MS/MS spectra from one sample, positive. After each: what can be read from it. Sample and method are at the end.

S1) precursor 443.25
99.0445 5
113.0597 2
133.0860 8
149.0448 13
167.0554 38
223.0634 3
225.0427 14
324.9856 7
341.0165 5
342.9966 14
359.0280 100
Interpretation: Likely siloxane background ion. RT = 3.8 min

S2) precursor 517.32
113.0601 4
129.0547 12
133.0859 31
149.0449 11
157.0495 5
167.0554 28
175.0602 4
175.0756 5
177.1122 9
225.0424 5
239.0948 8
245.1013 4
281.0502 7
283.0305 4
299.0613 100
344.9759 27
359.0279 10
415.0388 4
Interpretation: Likely siloxane background ion. RT = 3.5 min

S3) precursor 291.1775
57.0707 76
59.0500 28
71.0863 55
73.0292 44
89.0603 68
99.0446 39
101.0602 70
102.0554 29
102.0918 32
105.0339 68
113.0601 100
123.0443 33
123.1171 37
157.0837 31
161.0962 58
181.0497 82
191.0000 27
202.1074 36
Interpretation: Small ions: 123.1171 C9H15+, 89.0603 C4H9O2+, 73.0292 C3H5O2+, 71.0863 C5H11+, 59.0500 C3H7O+, 57.0707 C4H9+. Often a marker: 89.0603 (polyethylene glycol unit); isomers are possible. Formula: undetermined. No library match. RT = 3.4 min

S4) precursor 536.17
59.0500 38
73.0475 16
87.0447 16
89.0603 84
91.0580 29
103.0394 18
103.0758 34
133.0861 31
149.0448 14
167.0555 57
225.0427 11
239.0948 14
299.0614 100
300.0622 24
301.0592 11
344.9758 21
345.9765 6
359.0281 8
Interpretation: Small ions: 103.0758 C5H11O2+, 103.0394 C4H7O3+, 89.0603 C4H9O2+, 87.0447 C4H7O2+, 59.0500 C3H7O+. Often a marker: 89.0603 (polyethylene glycol unit); isomers are possible. Formula: undetermined. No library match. RT = 3.7 min

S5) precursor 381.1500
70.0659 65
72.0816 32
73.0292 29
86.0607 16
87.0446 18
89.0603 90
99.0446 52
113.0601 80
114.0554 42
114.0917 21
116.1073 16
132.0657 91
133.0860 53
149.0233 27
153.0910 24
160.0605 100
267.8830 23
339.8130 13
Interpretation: Small ions: 132.0657 C5H10NO3+, 116.1073 C6H14NO+, 114.0917 C6H12NO+, 114.0554 C5H8NO2+, 113.0601 C6H9O2+, 99.0446 C5H7O2+, 89.0603 C4H9O2+, 87.0446 C4H7O2+, 86.0607 C4H8NO+, 73.0292 C3H5O2+, 72.0816 C4H10N+, 70.0659 C4H8N+. Often a marker: 89.0603 (polyethylene glycol unit), 70.0659 (proline immonium); isomers are possible. Formula: undetermined. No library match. RT = 3.8 min

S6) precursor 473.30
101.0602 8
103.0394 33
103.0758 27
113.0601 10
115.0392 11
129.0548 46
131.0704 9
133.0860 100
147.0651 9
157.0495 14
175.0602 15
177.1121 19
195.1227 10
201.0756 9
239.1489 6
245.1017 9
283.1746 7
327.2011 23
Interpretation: Small ions: 115.0392 C5H7O3+, 113.0601 C6H9O2+, 103.0758 C5H11O2+, 103.0394 C4H7O3+, 101.0602 C5H9O2+. Formula: undetermined. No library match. RT = 3.4 min

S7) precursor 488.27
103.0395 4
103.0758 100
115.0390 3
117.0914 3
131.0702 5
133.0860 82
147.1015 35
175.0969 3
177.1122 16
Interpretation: Small ions: 103.0758 C5H11O2+. Formula: undetermined. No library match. RT = 4.1 min

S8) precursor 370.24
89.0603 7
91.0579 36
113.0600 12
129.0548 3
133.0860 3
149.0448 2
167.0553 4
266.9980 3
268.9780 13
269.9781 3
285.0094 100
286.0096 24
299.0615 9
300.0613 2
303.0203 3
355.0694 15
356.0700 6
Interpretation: Likely siloxane background ion. RT = 3.7 min

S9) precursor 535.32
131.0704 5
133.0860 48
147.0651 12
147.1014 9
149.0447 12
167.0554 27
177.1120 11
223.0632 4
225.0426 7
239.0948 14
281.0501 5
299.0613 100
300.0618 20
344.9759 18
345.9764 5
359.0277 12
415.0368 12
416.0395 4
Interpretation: Likely siloxane background ion. RT = 3.9 min

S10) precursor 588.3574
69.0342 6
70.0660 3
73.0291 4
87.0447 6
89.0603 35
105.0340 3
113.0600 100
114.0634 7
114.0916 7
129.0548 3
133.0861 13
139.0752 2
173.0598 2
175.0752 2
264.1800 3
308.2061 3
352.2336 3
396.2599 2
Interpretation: Small ions: 114.0916 C6H12NO+, 113.0600 C6H9O2+, 89.0603 C4H9O2+, 87.0447 C4H7O2+, 69.0342 C4H5O+. Often a marker: 89.0603 (polyethylene glycol unit); isomers are possible. Formula: undetermined. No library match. RT = 3.6 min

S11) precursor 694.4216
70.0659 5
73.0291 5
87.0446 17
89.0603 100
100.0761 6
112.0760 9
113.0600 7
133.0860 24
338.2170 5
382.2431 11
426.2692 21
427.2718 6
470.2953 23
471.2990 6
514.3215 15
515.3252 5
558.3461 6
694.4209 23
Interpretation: Small ions: 113.0600 C6H9O2+, 112.0760 C6H10NO+, 100.0761 C5H10NO+, 89.0603 C4H9O2+, 87.0446 C4H7O2+, 70.0659 C4H8N+. Often a marker: 89.0603 (polyethylene glycol unit); isomers are possible. Formula: undetermined. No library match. RT = 3.8 min

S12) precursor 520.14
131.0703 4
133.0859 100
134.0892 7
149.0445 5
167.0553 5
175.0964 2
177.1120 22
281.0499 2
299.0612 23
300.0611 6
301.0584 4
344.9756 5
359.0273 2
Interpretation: Likely siloxane background ion. A better scan would help confirm this. RT = 3.6 min

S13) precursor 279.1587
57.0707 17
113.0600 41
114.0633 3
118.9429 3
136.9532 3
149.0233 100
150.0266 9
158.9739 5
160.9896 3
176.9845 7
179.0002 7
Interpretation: Small ions: 113.0600 C6H9O2+, 57.0707 C4H9+. Formula: undetermined. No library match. RT = 3.9 min

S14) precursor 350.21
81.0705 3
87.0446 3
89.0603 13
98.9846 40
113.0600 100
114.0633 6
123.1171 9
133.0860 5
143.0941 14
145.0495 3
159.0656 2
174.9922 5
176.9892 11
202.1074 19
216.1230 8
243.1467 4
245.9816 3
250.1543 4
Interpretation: Small ions: 123.1171 C9H15+, 113.0600 C6H9O2+, 89.0603 C4H9O2+. Formula: undetermined. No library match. RT = 3.9 min

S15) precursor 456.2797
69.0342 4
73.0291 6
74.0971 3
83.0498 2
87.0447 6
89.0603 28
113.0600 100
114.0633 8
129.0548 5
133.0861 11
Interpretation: Small ions: 113.0600 C6H9O2+, 89.0603 C4H9O2+, 87.0447 C4H7O2+, 73.0291 C3H5O2+. Often a marker: 89.0603 (polyethylene glycol unit); isomers are possible. Formula: undetermined. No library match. RT = 3.5 min

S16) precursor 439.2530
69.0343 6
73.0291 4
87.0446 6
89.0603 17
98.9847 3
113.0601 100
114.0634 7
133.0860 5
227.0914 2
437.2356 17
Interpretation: Small ions: 113.0601 C6H9O2+, 89.0603 C4H9O2+, 87.0446 C4H7O2+, 69.0343 C4H5O+. Often a marker: 89.0603 (polyethylene glycol unit); isomers are possible. Formula: undetermined. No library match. RT = 3.6 min

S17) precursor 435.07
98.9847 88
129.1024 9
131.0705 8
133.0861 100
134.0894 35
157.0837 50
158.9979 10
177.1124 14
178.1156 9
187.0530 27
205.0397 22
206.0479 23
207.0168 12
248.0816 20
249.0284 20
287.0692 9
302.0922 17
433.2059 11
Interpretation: Formula: undetermined. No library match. RT = 3.4 min

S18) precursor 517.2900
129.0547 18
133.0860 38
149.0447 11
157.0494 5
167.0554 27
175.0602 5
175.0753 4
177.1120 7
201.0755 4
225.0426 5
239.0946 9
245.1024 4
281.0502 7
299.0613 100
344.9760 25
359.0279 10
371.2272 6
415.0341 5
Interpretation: Likely siloxane background ion. RT = 3.8 min

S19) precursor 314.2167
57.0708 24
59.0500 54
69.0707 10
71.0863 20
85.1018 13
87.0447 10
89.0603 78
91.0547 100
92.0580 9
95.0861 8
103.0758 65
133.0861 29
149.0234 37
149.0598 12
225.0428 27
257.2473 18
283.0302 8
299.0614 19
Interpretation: Small ions: 103.0758 C5H11O2+, 95.0861 C7H11+, 91.0547 C7H7+, 89.0603 C4H9O2+, 87.0447 C4H7O2+, 85.1018 C6H13+, 71.0863 C5H11+, 69.0707 C5H9+, 59.0500 C3H7O+, 57.0708 C4H9+. Often a marker: 91.0547 (benzyl or tropylium), 89.0603 (polyethylene glycol unit); isomers are possible. Formula: undetermined. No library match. RT = 3.7 min

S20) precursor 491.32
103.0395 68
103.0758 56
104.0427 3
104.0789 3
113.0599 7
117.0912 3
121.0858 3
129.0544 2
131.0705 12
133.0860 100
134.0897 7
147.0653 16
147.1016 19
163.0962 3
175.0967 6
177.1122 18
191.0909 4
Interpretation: Small ions: 113.0599 C6H9O2+, 103.0758 C5H11O2+, 103.0395 C4H7O3+. Formula: undetermined. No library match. RT = 3.5 min

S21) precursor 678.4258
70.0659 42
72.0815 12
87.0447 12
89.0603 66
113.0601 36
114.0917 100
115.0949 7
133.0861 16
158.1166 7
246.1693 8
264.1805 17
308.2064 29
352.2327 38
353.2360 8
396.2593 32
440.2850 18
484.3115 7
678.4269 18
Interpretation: Small ions: 114.0917 C6H12NO+, 113.0601 C6H9O2+, 89.0603 C4H9O2+, 87.0447 C4H7O2+, 72.0815 C4H10N+, 70.0659 C4H8N+. Often a marker: 89.0603 (polyethylene glycol unit), 70.0659 (proline immonium); isomers are possible. Formula: undetermined. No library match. RT = 3.9 min

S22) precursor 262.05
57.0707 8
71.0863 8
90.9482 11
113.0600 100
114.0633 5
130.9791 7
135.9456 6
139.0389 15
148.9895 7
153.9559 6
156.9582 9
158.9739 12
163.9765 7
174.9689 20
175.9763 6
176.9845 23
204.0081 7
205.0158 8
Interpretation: Likely inorganic or metal-containing ion. RT = 4.0 min

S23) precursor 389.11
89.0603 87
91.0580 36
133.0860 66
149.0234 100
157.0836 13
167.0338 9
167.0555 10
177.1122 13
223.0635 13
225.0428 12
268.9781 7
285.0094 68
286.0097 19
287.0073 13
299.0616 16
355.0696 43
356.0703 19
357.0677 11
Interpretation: Small ions: 89.0603 C4H9O2+. Often a marker: 89.0603 (polyethylene glycol unit); isomers are possible. Formula: undetermined. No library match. RT = 3.4 min

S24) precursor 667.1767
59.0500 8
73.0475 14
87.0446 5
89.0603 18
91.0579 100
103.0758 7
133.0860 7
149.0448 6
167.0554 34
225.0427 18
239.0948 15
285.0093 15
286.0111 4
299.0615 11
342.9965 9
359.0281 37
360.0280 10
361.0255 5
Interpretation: Likely siloxane background ion. RT = 3.8 min

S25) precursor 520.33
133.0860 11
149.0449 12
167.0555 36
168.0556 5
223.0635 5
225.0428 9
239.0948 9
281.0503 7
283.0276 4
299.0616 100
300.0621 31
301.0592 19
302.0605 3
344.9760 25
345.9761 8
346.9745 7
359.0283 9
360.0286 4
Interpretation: Likely siloxane background ion. RT = 3.3 min

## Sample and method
Source: Theonella swinhoei
Acquired on: Q Exactive
Preparation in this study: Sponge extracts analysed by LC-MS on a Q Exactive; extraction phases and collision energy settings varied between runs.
Project: Theonella swinhoei (white chemotype)
